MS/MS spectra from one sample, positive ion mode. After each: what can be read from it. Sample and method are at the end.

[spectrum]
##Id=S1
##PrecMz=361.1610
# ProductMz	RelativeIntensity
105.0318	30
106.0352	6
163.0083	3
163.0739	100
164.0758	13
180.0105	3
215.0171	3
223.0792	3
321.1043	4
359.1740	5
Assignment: Tentative composition C20H25O6+. This ion alone may not settle the call. Confidence 0.64. Retention 110 s.
Fragment ions: m/z 105.0318 C7H5O+; m/z 163.0739 C10H11O2+

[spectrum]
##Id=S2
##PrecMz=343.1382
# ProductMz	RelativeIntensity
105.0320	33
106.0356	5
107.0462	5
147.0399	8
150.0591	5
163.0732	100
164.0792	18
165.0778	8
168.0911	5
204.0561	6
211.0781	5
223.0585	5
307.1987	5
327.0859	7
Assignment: Tentative composition C16H23O8+. Confidence 0.65. Retention 126 s.
Fragment ions: m/z 105.0320 C7H5O+; m/z 163.0732 C10H11O2+; m/z 211.0781 C7H15O7+; m/z 223.0585 C11H11O5+
Possible structures for C16H22O8 [M+H]+ (probability): 0.10 O=C(OCCCOC1OC(CO)C(O)C(O)C1O)c1ccccc1 (in silico); 0.90 something else

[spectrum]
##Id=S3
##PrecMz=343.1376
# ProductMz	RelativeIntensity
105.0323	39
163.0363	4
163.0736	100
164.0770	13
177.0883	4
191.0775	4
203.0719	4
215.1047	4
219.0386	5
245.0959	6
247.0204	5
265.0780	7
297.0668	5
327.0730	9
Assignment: Tentative composition C16H23O8+. This ion alone may not settle the call. Confidence 0.76. Retention 127 s.
Fragment ions: m/z 105.0323 C7H5O+; m/z 163.0363 C9H7O3+; m/z 163.0736 C10H11O2+; m/z 177.0883 C11H13O2+; m/z 215.1047 C14H15O2+

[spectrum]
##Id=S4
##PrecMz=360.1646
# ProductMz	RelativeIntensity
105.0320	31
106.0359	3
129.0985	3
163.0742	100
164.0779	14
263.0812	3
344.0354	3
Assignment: C16H26NO8+; most likely C16H22O8 as [M+NH4]+. No structure assigned. A better scan would help confirm this. Confidence 0.76. Retention 137 s.
Fragment ions: m/z 105.0320 C7H5O+; m/z 163.0742 C10H11O2+

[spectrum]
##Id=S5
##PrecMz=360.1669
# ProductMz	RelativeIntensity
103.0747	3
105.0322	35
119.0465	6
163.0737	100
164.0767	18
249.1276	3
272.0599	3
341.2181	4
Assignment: Tentative composition C16H26NO8+. A better scan would help confirm this. Confidence 0.74. Retention 143 s.
Fragment ions: m/z 105.0322 C7H5O+; m/z 163.0737 C10H11O2+

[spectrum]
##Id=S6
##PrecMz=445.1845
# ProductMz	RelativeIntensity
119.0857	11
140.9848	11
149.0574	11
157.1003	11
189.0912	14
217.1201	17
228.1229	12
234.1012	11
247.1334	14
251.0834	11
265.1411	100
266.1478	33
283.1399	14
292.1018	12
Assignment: Tentative composition C22H30NaO8+. A better scan would help confirm this. Confidence 0.68. Retention 146 s.
Fragment ions: m/z 119.0857 C9H11+; m/z 157.1003 C12H13+; m/z 189.0912 C12H13O2+; m/z 247.1334 C15H19O3+; m/z 283.1399 C11H23O8+

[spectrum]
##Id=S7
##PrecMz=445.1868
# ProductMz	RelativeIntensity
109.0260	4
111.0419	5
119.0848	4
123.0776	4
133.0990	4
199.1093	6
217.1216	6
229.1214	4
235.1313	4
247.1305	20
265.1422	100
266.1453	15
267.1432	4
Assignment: Tentative composition C22H30NaO8+. A better scan would help confirm this. Confidence 0.67. Retention 148 s.
Fragment ions: m/z 119.0848 C9H11+; m/z 123.0776 C6H12NaO+; m/z 217.1216 C14H17O2+

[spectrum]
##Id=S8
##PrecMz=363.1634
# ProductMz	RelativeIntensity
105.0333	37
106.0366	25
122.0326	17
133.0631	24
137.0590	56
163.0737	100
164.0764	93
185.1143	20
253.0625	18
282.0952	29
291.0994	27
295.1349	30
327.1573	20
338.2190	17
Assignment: Tentative composition C20H24FO5+. A better scan would help confirm this. Confidence 0.75. Retention 175 s.
Fragment ions: m/z 133.0631 C9H9O+; m/z 185.1143 C10H17O3+; m/z 291.0994 C16H16FO4+ (loss of C4H8O); m/z 295.1349 C16H20FO4+ (loss of C4H4O)

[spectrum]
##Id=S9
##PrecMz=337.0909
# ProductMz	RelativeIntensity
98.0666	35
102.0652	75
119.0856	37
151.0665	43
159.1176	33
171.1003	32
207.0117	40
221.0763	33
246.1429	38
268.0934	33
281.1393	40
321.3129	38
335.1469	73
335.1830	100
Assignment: Tentative composition C16H17O8+. This ion alone may not settle the call. Retention 182 s.

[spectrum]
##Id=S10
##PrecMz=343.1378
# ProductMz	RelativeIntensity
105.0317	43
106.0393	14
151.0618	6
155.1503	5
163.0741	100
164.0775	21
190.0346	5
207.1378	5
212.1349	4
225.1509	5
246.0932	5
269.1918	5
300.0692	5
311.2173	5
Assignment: Tentative composition C16H23O8+. This ion alone may not settle the call. Confidence 0.71. Retention 260 s.
Fragment ions: m/z 105.0317 C7H5O+; m/z 163.0741 C10H11O2+; m/z 207.1378 C13H19O2+

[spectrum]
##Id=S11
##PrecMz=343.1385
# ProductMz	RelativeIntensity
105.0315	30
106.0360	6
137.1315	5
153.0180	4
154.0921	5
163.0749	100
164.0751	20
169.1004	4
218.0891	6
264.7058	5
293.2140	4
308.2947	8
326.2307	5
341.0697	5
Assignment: Tentative composition C16H23O8+. This ion alone may not settle the call. Confidence 0.69. Retention 319 s.
Fragment ions: m/z 105.0315 C7H5O+; m/z 137.1315 C10H17+; m/z 153.0180 C7H5O4+; m/z 163.0749 C10H11O2+; m/z 169.1004 C13H13+

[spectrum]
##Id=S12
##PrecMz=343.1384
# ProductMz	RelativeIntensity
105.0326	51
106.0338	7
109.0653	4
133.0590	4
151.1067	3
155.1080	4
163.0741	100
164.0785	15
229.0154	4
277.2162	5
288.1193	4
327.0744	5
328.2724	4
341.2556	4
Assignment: Tentative composition C16H23O8+. This ion alone may not settle the call. Confidence 0.53. Retention 327 s.
Fragment ions: m/z 105.0326 C7H5O+; m/z 163.0741 C10H11O2+

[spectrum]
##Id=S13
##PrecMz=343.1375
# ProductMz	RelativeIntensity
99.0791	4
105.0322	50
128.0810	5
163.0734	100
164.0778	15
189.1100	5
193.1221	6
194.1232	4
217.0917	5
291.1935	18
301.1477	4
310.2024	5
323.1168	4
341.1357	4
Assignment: Tentative composition C16H23O8+. Confidence 0.65. Retention 332 s.
Fragment ions: m/z 99.0791 C6H11O+; m/z 105.0322 C7H5O+; m/z 163.0734 C10H11O2+; m/z 189.1100 C9H17O4+; m/z 193.1221 C12H17O2+
Possible structures for C16H22O8 [M+H]+ (probability): 0.10 O=C(OCCCOC1OC(CO)C(O)C(O)C1O)c1ccccc1 (in silico); 0.90 something else

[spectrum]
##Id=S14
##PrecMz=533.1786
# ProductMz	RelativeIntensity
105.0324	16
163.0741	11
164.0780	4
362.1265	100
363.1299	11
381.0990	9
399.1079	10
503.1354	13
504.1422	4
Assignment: Tentative composition C30H29O9+. This ion alone may not settle the call. Confidence 0.74. Retention 366 s.
Fragment ions: m/z 105.0324 C7H5O+; m/z 163.0741 C10H11O2+; m/z 381.0990 C21H17O7+; m/z 399.1079 C21H19O8+; m/z 503.1354 C28H23O9+ (loss of C2H6)

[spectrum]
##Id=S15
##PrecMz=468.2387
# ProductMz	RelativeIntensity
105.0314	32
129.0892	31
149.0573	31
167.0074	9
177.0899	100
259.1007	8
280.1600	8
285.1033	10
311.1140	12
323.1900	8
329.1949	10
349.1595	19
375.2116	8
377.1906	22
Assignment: Tentative composition C20H38NO11+. This spectrum alone may not be enough to confirm it. Confidence 0.61. Retention 382 s.
Fragment ions: m/z 105.0314 C7H5O+; m/z 129.0892 C7H13O2+; m/z 149.0573 C9H9O2+; m/z 177.0899 C11H13O2+; m/z 259.1007 C8H19O9+; m/z 329.1949 C17H29O6+; m/z 349.1595 C19H25O6+

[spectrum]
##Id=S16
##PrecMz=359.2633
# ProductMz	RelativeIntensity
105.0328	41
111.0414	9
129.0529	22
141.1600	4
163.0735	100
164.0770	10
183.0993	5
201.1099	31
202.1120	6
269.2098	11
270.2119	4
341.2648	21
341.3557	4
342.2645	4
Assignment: Reads as magnesium adduct ion (MgC17H36N4ONa+). Confidence 0.52. Retention 397 s.

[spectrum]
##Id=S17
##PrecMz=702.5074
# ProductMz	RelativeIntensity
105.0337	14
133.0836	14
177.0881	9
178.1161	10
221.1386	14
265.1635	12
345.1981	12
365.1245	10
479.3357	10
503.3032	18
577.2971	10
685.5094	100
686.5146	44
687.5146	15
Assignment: Tentative composition C38H73NO8P+. This spectrum alone may not be enough to confirm it. Retention 403 s.

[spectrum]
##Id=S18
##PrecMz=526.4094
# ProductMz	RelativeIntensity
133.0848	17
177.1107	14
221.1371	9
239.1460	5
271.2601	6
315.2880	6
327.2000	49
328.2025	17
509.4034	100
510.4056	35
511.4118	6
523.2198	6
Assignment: Tentative composition C30H56NO6+. This ion alone may not settle the call. Confidence 0.58. Retention 406 s.
Fragment ions: m/z 239.1460 C10H23O6+; m/z 271.2601 C17H35O2+; m/z 315.2880 C19H39O3+

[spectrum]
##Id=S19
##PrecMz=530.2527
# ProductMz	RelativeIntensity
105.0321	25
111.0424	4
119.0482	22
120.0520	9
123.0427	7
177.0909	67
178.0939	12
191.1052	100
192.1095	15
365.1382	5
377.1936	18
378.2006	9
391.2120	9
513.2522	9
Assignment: Tentative composition C32H36NO6+. Confidence 0.53. Retention 423 s.
Fragment ions: m/z 105.0321 C7H5O+; m/z 111.0424 C6H7O2+; m/z 119.0482 C8H7O+; m/z 123.0427 C7H7O2+; m/z 177.0909 C11H13O2+; m/z 191.1052 C12H15O2+; m/z 365.1382 C22H21O5+; m/z 377.1936 C21H29O6+

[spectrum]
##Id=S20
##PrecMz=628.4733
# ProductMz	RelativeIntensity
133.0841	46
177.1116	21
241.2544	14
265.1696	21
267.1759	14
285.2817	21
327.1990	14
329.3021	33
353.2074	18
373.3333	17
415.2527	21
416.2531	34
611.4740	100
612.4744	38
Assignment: Tentative composition C34H66N3O5S+. Confidence 0.50. Retention 439 s.
Fragment ions: m/z 327.1990 C18H31O3S+; m/z 329.3021 C20H41O3+; m/z 415.2527 C22H39O5S+; m/z 416.2531 C20H38N3O4S+
Possible structures for C34H65N3O5S [M+H]+ (probability): 0.34 Squalamine, CC(C)C(CCC(C)C1CCC2C3C(O)CC4CC(NCCCNCCCCN)CCC4(C)C3CCC12C)OS(=O)(=O)O; 0.66 something else

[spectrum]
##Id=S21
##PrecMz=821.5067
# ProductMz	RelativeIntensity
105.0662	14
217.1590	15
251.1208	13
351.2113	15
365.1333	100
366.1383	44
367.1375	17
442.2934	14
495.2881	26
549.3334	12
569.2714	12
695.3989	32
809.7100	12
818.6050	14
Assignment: Tentative composition C43H74NaO13+. This ion alone may not settle the call. Confidence 0.64. Retention 543 s.
Fragment ions: m/z 217.1590 C15H21O+

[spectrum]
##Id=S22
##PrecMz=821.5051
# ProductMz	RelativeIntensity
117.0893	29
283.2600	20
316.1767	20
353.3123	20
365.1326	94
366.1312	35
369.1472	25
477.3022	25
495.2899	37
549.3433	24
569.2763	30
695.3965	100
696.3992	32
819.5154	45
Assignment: C43H74NaO13+; most likely C43H74O13 as [M+Na]+. No structure assigned. This ion alone may not settle the call. Confidence 0.71. Retention 545 s.
Fragment ions: m/z 117.0893 C6H13O2+; m/z 283.2600 C18H35O2+

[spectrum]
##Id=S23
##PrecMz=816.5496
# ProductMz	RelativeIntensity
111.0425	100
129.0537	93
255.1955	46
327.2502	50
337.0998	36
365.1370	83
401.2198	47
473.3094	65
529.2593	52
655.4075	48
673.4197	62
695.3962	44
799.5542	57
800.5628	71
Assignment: Tentative composition C43H78NO13+. Confidence 0.79. Retention 547 s.
Fragment ions: m/z 111.0425 C6H7O2+; m/z 129.0537 C6H9O3+; m/z 255.1955 C15H27O3+; m/z 327.2502 C19H35O4+; m/z 365.1370 C22H21O5+; m/z 401.2198 C31H29+; m/z 473.3094 C25H45O8+; m/z 529.2593 C26H41O11+; m/z 655.4075 C35H59O11+; m/z 673.4197 C35H61O12+

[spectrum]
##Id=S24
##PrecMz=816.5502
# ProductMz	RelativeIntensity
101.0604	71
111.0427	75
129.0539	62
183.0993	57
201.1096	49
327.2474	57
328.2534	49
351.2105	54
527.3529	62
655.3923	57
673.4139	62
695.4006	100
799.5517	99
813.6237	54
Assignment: Tentative composition C43H78NO13+. A better scan would help confirm this. Confidence 0.77. Retention 548 s.
Fragment ions: m/z 101.0604 C5H9O2+; m/z 111.0427 C6H7O2+; m/z 129.0539 C6H9O3+; m/z 183.0993 C10H15O3+; m/z 201.1096 C10H17O4+; m/z 327.2474 C19H35O4+; m/z 527.3529 C29H51O8+; m/z 673.4139 C35H61O12+

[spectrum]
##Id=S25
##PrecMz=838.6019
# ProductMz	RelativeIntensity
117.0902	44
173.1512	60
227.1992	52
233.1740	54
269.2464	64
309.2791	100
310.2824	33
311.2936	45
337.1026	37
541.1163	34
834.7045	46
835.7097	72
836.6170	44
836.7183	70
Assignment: Tentative composition C45H85NNaO11+. This ion alone may not settle the call. Confidence 0.51. Retention 584 s.
Fragment ions: m/z 117.0902 C6H13O2+; m/z 173.1512 C10H21O2+; m/z 227.1992 C14H27O2+; m/z 233.1740 C12H25O4+; m/z 269.2464 C17H33O2+; m/z 309.2791 C20H37O2+; m/z 311.2936 C20H39O2+

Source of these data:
Organism or sample type: Homo sapiens
MS platform: maXis
Run details: material: skin swab
Study: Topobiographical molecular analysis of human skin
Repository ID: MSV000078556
